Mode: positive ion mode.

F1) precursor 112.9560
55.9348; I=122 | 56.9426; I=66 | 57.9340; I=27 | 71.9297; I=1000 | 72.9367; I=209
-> Reads as inorganic or metal-containing ion. Estimated probability 0.80.

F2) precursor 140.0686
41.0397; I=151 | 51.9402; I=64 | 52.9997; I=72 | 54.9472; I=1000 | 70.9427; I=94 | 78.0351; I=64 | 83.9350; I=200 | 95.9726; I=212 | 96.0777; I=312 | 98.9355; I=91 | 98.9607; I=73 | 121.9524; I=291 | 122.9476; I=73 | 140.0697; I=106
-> Ion formula probably C5H11NNaO2+. The call may need more than this one scan. Much of the strong signal is not assigned to this ion.

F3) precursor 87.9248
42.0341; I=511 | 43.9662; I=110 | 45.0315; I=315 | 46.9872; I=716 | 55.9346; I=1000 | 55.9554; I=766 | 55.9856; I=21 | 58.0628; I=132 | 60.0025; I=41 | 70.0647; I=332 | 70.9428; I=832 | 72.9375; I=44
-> Reads as inorganic or metal-containing ion. Estimated probability 0.80.

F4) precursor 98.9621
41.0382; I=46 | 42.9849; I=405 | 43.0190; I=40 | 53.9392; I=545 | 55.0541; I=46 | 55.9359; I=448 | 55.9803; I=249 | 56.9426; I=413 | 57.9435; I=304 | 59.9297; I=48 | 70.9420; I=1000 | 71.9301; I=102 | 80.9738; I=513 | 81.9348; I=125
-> Reads as inorganic or metal-containing ion. Estimated probability 0.80.

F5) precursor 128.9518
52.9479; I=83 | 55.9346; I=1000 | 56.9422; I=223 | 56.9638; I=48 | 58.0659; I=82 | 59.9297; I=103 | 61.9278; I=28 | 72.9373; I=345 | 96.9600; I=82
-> Reads as inorganic or metal-containing ion. Estimated probability 0.80.

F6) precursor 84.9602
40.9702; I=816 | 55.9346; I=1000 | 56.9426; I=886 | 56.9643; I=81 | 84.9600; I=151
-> Reads as inorganic or metal-containing ion. Estimated probability 0.80.

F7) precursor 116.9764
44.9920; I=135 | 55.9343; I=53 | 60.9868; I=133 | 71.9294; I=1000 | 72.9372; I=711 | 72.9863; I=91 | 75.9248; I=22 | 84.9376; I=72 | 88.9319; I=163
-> Reads as inorganic or metal-containing ion. Estimated probability 0.80.

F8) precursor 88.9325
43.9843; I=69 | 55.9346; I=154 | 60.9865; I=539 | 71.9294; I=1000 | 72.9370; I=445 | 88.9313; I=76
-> Reads as inorganic or metal-containing ion. Estimated probability 0.80.

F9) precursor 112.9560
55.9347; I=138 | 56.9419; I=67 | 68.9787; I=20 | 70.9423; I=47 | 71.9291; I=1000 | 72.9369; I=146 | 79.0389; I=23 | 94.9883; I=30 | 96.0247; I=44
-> Reads as inorganic or metal-containing ion. Estimated probability 0.80.

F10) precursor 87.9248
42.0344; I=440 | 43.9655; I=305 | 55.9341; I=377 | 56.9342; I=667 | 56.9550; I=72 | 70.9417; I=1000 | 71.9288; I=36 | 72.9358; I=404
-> Reads as inorganic or metal-containing ion. Estimated probability 0.65.

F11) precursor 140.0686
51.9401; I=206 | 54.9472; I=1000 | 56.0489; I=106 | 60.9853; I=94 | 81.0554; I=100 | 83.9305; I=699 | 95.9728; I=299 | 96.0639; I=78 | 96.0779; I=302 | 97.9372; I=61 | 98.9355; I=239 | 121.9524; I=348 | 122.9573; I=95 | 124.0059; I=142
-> Ion formula probably C5H11NNaO2+. The call may need more than this one scan. Much of the strong signal is not assigned to this ion.

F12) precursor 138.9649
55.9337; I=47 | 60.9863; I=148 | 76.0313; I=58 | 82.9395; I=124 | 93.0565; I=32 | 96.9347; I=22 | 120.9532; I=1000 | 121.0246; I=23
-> Reads as inorganic or metal-containing ion. Estimated probability 0.80.

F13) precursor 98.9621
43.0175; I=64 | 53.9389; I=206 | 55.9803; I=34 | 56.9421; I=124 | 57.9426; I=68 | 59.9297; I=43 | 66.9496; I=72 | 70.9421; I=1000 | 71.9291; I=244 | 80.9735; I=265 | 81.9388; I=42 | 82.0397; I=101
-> Reads as inorganic or metal-containing ion. Estimated probability 0.80.

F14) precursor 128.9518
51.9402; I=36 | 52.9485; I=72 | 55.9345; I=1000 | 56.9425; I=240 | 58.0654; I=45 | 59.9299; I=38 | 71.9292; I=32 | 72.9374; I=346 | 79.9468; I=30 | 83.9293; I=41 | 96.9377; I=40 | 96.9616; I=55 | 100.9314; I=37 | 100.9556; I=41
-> Reads as inorganic or metal-containing ion. Estimated probability 0.80.

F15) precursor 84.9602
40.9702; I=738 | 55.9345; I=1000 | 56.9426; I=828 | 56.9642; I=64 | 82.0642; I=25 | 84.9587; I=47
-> Reads as inorganic or metal-containing ion. Estimated probability 0.80.

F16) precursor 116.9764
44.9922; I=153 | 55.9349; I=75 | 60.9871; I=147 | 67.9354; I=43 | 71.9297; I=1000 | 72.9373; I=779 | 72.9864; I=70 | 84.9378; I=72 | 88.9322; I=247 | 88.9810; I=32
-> Reads as inorganic or metal-containing ion. Estimated probability 0.80.

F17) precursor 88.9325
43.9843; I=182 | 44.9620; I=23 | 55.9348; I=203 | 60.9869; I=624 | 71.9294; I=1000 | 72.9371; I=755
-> Reads as inorganic or metal-containing ion. Estimated probability 0.80.

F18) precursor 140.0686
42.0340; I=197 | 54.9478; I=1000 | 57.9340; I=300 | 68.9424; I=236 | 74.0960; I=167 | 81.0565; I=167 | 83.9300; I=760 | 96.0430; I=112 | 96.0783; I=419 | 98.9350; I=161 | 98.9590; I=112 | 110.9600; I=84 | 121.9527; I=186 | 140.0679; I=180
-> Ion formula probably C5H11NNaO2+. The call may need more than this one scan. Much of the strong signal is not assigned to this ion.

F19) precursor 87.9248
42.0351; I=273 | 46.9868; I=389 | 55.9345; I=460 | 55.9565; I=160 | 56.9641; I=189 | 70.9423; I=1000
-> Reads as inorganic or metal-containing ion. Estimated probability 0.80.

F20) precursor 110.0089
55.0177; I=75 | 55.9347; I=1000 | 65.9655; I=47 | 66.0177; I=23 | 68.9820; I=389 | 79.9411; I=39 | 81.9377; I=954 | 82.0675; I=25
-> Reads as inorganic or metal-containing ion. Estimated probability 0.80.

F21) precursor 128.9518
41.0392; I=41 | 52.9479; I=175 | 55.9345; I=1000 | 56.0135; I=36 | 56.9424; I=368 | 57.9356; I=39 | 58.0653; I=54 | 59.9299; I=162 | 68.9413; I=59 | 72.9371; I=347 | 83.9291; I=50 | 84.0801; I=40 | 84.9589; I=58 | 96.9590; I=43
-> Reads as inorganic or metal-containing ion. Estimated probability 0.80.

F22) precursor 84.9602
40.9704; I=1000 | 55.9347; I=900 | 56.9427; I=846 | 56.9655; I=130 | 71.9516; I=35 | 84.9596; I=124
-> Reads as inorganic or metal-containing ion. Estimated probability 0.80.

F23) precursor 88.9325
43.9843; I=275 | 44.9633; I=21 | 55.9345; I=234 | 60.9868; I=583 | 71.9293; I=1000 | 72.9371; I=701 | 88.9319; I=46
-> Reads as inorganic or metal-containing ion. Estimated probability 0.80.

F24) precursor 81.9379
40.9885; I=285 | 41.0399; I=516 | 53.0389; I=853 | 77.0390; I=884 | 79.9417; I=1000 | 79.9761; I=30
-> Reads as inorganic or metal-containing ion. This scan alone may not settle the call. Estimated probability 0.78.

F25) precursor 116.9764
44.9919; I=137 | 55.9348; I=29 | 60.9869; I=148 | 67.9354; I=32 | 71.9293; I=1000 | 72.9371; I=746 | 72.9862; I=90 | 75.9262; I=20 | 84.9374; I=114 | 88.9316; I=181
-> Reads as inorganic or metal-containing ion. Estimated probability 0.80.

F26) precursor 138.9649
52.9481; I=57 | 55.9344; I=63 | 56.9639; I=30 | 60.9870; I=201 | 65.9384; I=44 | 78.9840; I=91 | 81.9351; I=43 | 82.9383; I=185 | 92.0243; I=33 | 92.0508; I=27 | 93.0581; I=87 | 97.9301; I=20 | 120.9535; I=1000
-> Reads as inorganic or metal-containing ion. Estimated probability 0.80.

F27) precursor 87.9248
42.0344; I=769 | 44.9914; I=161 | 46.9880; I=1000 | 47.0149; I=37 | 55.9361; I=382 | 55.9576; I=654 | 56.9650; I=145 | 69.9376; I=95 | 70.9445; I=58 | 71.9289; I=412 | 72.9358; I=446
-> Reads as inorganic or metal-containing ion. Estimated probability 0.80.

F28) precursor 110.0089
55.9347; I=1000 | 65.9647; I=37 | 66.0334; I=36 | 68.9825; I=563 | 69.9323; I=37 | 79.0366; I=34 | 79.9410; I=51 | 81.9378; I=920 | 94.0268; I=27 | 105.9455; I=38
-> Reads as inorganic or metal-containing ion. Estimated probability 0.80.

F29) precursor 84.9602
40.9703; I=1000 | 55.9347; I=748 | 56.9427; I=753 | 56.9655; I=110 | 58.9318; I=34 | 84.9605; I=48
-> Reads as inorganic or metal-containing ion. Estimated probability 0.80.

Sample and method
Source: Homo sapiens
Instrument: 6545 Q-TOF LC/MS
Study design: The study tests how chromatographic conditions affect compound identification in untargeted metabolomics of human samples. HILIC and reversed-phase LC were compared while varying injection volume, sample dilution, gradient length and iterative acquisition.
Run details: dose: 30 uL injection
Data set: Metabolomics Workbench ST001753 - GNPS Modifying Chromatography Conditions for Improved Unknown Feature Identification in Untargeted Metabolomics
